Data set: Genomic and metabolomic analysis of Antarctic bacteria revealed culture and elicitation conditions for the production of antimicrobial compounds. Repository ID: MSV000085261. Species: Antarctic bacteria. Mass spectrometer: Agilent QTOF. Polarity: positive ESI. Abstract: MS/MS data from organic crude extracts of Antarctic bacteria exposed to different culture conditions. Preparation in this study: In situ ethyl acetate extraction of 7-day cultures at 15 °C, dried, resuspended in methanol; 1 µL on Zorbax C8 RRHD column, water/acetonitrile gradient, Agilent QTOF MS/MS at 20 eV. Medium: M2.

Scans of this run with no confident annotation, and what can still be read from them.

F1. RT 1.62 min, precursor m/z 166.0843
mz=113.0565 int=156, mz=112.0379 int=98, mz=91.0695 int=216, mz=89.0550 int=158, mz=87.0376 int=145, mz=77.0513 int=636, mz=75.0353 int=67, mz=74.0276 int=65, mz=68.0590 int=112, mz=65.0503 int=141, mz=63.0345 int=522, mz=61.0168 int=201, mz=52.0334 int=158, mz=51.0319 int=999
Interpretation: Tentative composition C9H12NO2+. This scan alone may not settle the call. Much of the strong signal is not assigned to this ion.

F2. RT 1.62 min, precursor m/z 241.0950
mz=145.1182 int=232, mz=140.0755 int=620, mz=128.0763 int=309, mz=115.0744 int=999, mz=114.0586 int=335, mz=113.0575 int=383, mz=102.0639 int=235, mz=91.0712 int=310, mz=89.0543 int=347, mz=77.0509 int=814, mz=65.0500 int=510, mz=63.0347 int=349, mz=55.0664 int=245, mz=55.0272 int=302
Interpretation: Tentative composition C14H13N2O2+. This scan alone may not settle the call. Much of the strong signal is not assigned to this ion.

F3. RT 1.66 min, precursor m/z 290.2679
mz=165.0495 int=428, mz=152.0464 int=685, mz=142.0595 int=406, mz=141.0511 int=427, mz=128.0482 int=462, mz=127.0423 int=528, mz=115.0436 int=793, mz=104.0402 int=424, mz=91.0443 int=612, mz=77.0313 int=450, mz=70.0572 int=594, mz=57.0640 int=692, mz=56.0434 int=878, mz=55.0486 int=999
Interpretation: Tentative composition C16H36NO3+. This scan alone may not settle the call. Much of the strong signal is not assigned to this ion.

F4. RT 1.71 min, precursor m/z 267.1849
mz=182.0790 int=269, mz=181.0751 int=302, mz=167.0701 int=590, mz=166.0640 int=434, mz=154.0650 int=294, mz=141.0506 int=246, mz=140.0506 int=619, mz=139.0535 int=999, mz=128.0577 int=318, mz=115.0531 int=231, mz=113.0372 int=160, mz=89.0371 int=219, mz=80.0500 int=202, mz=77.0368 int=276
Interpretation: Likely calcium adduct ion: CaC14H29NO+.

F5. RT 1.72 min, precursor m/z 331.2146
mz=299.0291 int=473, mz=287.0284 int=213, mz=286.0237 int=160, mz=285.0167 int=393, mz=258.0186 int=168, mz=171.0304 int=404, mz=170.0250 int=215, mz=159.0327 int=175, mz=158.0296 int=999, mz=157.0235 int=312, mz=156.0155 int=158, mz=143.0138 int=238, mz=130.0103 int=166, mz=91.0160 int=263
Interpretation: Tentative composition C23H27N2+. This scan alone may not settle the call. Much of the strong signal is not assigned to this ion.

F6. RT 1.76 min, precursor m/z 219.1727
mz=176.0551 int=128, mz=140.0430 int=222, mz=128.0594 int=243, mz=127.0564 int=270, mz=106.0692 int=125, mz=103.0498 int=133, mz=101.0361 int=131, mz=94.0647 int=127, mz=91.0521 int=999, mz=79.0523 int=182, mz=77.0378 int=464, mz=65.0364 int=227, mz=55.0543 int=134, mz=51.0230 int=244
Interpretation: Ion formula C15H23O+; adduct and structure open. This scan alone may not settle the call. Much of the strong signal is not assigned to this ion.

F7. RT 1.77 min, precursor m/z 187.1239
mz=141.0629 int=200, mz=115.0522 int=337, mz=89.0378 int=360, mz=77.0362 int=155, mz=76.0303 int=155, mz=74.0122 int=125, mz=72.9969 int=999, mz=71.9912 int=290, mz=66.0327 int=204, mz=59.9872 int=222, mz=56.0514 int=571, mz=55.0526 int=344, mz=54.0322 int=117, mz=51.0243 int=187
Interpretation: Likely formula C9H18N2S ([M+H]+, ion C9H19N2S+). This scan alone may not settle the call.
Assigned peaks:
  51.0243 C4H3+
  54.0322 C3H4N+
  55.0526 C4H7+
  66.0327 C4H4N+
  71.9912 C2H2NS+
  89.0378 C7H5+ (C2H14N2S lost)

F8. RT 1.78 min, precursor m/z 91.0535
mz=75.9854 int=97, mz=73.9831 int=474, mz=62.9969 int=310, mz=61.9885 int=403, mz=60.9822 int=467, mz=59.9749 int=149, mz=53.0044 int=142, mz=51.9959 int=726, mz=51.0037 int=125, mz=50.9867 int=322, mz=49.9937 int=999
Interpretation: Tentative composition C7H7+. This scan alone may not settle the call. Much of the strong signal is not assigned to this ion.

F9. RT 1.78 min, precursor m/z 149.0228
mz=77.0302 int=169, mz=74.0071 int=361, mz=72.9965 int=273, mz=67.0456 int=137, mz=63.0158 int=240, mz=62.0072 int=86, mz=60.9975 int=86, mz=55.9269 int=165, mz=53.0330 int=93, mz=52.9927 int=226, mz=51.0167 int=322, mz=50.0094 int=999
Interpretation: Tentative composition C8H5O3+. Much of the strong signal is not assigned to this ion.

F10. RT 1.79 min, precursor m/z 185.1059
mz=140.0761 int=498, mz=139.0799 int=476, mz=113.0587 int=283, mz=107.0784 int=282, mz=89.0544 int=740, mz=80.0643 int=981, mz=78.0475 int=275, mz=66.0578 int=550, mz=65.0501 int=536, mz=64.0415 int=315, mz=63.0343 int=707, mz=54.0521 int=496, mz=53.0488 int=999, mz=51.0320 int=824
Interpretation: Ion formula C12H13N2+; adduct and structure open. This scan alone may not settle the call. Much of the strong signal is not assigned to this ion.

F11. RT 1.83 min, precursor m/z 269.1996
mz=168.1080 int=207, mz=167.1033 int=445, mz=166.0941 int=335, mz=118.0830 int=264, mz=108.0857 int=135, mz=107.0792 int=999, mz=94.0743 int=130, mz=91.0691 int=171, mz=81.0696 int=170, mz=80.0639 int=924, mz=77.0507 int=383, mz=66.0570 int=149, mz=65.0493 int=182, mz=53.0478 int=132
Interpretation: Ion formula C18H25N2+; adduct and structure open. This scan alone may not settle the call. Much of the strong signal is not assigned to this ion.

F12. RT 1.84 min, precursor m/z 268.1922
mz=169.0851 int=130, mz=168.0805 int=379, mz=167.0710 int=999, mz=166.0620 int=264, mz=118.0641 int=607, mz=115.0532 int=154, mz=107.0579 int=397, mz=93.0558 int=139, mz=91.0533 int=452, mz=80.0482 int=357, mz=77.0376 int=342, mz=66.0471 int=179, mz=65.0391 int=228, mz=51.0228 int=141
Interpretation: Low-mass fragments fit 65.0391 C5H5+. Candidate ion formulas, none certain: C15H26NO3+, score 0.36.

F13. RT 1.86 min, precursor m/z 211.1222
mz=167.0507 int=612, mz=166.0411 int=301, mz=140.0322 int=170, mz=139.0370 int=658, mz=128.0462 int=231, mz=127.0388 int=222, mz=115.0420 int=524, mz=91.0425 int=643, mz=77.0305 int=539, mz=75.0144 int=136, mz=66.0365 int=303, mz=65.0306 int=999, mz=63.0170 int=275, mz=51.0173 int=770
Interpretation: Tentative composition C14H15N2+. This scan alone may not settle the call. Much of the strong signal is not assigned to this ion.

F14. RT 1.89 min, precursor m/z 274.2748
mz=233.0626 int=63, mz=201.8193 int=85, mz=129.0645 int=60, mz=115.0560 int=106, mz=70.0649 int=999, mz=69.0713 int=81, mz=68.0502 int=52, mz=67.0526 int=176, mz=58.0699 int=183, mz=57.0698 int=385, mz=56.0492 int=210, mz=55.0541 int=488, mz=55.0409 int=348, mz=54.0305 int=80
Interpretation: Likely Lauryldiethanolamine, CCCCCCCCCCCCN(CCO)CCO or a close isomer (C16H35NO2, [M+H]+). Likely class: Organonitrogen compounds.
Assigned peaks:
  55.0541 C4H7+
  56.0492 C3H6N+
  57.0698 C4H9+
  67.0526 C5H7+
  68.0502 C4H6N+
  69.0713 C5H9+
  70.0649 C4H8N+
Candidates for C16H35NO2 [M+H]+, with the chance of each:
  Lauryldiethanolamine, CCCCCCCCCCCCN(CCO)CCO 0.80
  none of these 0.20

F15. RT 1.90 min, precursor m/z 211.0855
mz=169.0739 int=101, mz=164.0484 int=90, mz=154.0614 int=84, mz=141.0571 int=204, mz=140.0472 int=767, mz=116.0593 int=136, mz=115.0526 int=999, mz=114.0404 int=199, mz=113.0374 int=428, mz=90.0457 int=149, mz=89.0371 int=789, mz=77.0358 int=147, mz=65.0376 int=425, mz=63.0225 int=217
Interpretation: Likely formula C13H10N2O ([M+H]+, ion C13H11N2O+).
Assigned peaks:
  63.0225 C5H3+
  65.0376 C5H5+
  89.0371 C7H5+
  113.0374 C9H5+ (C4H6N2O lost)
  115.0526 C9H7+ (C4H4N2O lost)
  169.0739 C11H9N2+ (C2H2O lost)

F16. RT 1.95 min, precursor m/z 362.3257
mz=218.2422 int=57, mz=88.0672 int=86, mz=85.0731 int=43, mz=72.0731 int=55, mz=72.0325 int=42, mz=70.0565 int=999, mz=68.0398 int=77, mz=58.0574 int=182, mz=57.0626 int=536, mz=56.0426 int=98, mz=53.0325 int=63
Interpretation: Ion formula C20H44NO4+; adduct and structure open. This scan alone may not settle the call. Much of the strong signal is not assigned to this ion.

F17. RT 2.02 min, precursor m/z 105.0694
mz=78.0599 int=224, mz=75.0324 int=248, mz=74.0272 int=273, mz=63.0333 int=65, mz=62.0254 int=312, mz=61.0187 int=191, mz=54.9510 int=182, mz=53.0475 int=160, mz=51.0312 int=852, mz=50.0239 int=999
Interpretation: Tentative composition C8H9+. Much of the strong signal is not assigned to this ion.

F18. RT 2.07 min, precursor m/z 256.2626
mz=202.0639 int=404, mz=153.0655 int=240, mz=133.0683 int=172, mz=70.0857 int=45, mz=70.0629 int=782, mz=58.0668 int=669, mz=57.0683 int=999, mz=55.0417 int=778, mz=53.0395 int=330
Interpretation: Ion formula C16H34NO+; adduct and structure open. Much of the strong signal is not assigned to this ion.

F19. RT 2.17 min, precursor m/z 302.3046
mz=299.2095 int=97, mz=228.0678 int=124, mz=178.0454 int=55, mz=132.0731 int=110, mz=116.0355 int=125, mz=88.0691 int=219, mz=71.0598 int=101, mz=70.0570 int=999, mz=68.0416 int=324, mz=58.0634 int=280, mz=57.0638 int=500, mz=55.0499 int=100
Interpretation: Tentative composition C18H40NO2+. Much of the strong signal is not assigned to this ion.

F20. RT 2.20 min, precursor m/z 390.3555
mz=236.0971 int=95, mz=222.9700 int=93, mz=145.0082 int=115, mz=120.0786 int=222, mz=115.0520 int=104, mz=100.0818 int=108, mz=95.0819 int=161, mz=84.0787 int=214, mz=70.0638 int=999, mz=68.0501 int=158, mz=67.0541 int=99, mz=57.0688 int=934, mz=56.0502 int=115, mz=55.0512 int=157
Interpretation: Low-mass fragments fit 70.0638 C4H8N+, 68.0501 C4H6N+, 67.0541 C5H7+, 57.0688 C4H9+, 56.0502 C3H6N+. Possible markers: 70.0638 (proline immonium). Candidate ion formulas, none certain: C22H48NO4+, score 0.38.

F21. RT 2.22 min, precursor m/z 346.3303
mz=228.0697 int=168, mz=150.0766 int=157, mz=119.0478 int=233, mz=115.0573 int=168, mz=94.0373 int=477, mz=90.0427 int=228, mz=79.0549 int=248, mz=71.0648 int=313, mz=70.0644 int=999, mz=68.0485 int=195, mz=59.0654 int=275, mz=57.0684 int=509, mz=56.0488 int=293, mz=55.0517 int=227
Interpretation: Tentative composition C20H44NO3+.

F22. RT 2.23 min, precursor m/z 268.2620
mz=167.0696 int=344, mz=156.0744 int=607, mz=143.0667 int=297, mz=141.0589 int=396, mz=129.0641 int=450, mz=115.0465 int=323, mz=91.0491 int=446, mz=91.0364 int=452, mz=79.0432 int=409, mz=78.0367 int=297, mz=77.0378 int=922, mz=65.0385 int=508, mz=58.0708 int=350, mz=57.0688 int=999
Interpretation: Ion formula C17H34NO+; adduct and structure open. This scan alone may not settle the call. Much of the strong signal is not assigned to this ion.

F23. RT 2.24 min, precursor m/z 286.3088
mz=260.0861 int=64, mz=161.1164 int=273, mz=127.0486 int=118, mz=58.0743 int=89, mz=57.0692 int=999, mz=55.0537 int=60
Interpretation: Tentative composition C18H40NO+. This scan alone may not settle the call.
Assigned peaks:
  55.0537 C4H7+
  57.0692 C4H9+

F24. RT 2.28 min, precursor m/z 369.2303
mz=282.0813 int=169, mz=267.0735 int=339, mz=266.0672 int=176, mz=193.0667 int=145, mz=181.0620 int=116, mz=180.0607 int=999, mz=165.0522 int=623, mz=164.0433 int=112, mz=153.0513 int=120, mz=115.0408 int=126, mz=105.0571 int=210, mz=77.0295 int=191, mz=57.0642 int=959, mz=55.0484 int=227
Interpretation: Tentative composition C24H30N2Na+. Another ion of the same compound would help confirm this. Much of the strong signal is not assigned to this ion.

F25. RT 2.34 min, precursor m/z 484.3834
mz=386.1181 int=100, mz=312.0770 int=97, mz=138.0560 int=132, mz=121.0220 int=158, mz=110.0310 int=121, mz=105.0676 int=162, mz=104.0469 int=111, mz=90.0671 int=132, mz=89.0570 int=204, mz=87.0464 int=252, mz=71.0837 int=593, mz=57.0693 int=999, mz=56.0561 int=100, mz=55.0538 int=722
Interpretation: Tentative composition C24H54NO8+.
Assigned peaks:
  55.0538 C4H7+
  57.0693 C4H9+
  71.0837 C5H11+
Candidates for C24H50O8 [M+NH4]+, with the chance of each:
  CCCCCCCCCCOCCOCCOCCOCCOCCOCCOCCO 0.38
  none of these 0.62

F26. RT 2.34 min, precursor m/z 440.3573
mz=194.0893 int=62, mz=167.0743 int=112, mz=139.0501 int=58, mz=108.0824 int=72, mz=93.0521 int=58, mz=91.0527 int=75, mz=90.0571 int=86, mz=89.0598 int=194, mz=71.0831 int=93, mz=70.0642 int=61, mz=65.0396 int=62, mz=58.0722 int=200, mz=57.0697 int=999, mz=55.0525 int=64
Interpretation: [M+NH4]+ of C22H46O7; a weak lead is CCCCCCCCCCOCCOCCOCCOCCOCCOCCO or something close to it.
Assigned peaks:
  55.0525 C4H7+
  57.0697 C4H9+
  65.0396 C5H5+
  89.0598 C4H9O2+
  91.0527 C7H7+
Candidates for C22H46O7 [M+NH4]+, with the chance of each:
  CCCCCCCCCCOCCOCCOCCOCCOCCOCCO 0.68
  none of these 0.32

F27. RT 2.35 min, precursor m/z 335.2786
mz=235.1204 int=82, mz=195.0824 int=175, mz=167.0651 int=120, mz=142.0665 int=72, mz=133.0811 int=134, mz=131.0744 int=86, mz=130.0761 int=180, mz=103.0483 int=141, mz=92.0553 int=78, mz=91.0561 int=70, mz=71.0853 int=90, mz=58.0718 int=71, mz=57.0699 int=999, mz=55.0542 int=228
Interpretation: Likely formula C18H38O5 ([M+H]+, ion C18H39O5+). This scan alone may not settle the call.
Assigned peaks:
  55.0542 C4H7+
  57.0699 C4H9+
  71.0853 C5H11+
Candidates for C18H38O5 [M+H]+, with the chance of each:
  2-[2-[2-(2-decoxyethoxy)ethoxy]ethoxy]ethanol, CCCCCCCCCCOCCOCCOCCOCCO 0.42
  2-[2-[2-[2-(3-methylnonoxy)ethoxy]ethoxy]ethoxy]ethanol, CCCCCCC(C)CCOCCOCCOCCOCCO 0.05
  none of these 0.53

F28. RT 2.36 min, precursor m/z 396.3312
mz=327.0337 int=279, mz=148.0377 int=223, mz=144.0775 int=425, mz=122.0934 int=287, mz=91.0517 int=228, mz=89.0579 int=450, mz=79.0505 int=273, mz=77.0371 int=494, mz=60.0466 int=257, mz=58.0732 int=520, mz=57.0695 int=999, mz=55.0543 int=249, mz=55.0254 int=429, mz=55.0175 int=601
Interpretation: Tentative composition C20H46NO6+. This scan alone may not settle the call.

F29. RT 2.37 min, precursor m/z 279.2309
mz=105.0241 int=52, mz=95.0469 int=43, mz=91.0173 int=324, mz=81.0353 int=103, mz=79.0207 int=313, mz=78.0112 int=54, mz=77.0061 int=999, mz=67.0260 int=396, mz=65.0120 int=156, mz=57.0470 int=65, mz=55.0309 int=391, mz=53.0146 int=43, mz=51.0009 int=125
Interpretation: Tentative composition C18H31O2+. This scan alone may not settle the call. Much of the strong signal is not assigned to this ion.
